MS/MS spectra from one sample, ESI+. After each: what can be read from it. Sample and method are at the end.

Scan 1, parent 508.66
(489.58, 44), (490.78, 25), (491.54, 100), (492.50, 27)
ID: Reads as inorganic or metal-containing ion. (p = 0.65). Retention time: 8.1 min.

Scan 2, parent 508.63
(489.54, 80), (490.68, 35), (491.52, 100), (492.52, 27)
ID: Reads as inorganic or metal-containing ion. (p = 0.65). Retention time: 8.3 min.

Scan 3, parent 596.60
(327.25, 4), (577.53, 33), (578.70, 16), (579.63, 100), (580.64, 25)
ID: Reads as inorganic or metal-containing ion. (p = 0.80). Retention time: 15.2 min.

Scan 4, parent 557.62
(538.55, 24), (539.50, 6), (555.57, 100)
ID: Reads as inorganic or metal-containing ion. (p = 0.65). Retention time: 11.5 min.

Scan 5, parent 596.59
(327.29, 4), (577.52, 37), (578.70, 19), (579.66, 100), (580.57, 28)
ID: Reads as inorganic or metal-containing ion. (p = 0.65). Retention time: 15.7 min.

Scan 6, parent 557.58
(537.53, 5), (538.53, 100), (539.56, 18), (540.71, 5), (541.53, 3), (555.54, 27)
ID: Reads as inorganic or metal-containing ion. (p = 0.65). Retention time: 11.3 min.

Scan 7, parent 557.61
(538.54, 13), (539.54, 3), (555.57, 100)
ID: Reads as inorganic or metal-containing ion. (p = 0.65). Retention time: 11.5 min.

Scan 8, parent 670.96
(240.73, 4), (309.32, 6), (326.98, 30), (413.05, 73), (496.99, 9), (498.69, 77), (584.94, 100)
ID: Reads as inorganic or metal-containing ion. (p = 0.65). Retention time: 13.0 min.

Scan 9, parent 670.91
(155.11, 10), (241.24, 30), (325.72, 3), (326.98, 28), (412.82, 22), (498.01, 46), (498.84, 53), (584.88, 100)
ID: Reads as inorganic or metal-containing ion. (p = 0.65). Retention time: 11.8 min.

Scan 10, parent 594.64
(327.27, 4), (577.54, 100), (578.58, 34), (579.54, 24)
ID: Reads as inorganic or metal-containing ion. (p = 0.65). Retention time: 15.2 min.

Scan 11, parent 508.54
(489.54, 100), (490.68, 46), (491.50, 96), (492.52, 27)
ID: Reads as inorganic or metal-containing ion. (p = 0.65). Retention time: 8.3 min.

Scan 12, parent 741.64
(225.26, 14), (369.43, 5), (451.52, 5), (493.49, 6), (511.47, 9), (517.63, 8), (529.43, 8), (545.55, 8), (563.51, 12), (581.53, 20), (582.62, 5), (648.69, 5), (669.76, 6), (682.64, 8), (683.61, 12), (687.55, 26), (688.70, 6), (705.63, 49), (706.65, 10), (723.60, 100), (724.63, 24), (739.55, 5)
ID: Best ion formula, uncertain: C48H85O5+. This ion alone may not settle the call. Retention time: 8.9 min.

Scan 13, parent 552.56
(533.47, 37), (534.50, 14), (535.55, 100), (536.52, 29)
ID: Reads as inorganic or metal-containing ion. (p = 0.65). Retention time: 11.5 min.

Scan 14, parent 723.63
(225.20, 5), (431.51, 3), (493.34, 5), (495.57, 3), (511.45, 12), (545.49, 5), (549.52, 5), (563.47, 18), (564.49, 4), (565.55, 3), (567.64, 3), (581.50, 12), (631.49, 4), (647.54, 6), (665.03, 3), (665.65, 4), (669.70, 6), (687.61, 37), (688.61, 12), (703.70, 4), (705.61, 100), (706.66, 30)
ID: Best ion formula, uncertain: C48H83O4+. (p = 0.74). Retention time: 8.9 min.

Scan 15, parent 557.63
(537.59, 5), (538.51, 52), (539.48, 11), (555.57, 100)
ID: Reads as inorganic or metal-containing ion. (p = 0.65). Retention time: 11.5 min.

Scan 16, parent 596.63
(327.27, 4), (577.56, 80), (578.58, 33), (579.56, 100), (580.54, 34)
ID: Reads as inorganic or metal-containing ion. (p = 0.65). Retention time: 15.4 min.

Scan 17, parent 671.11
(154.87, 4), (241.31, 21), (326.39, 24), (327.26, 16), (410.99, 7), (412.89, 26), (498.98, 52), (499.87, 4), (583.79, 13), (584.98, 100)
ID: Reads as inorganic or metal-containing ion. (p = 0.65). Retention time: 12.9 min.

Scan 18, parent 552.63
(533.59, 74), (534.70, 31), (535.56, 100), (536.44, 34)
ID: Reads as inorganic or metal-containing ion. (p = 0.65). Retention time: 11.6 min.

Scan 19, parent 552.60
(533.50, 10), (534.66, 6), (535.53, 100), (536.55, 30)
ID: Reads as inorganic or metal-containing ion. (p = 0.65). Retention time: 11.4 min.

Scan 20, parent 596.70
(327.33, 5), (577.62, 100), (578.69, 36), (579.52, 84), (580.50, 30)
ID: Reads as inorganic or metal-containing ion. (p = 0.65). Retention time: 15.4 min.

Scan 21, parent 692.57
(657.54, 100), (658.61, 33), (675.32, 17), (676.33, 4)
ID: Reads as inorganic or metal-containing ion. (p = 0.65). Retention time: 10.3 min.

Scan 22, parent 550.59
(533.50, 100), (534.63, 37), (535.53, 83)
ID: Reads as inorganic or metal-containing ion. (p = 0.65). Retention time: 11.5 min.

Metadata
Source: Natrarchaeobius haloalkaliphilus
Instrument: LTQ XL
Study design: Intact polar lipids of halo(alkali)philic archaea from hypersaline lakes were profiled, one run per strain. The design is a survey of lipid composition across species, with no experimental treatment.
Sample: setting: hypersaline lake isolate; material: archaeal biomass lipid extract
Dataset: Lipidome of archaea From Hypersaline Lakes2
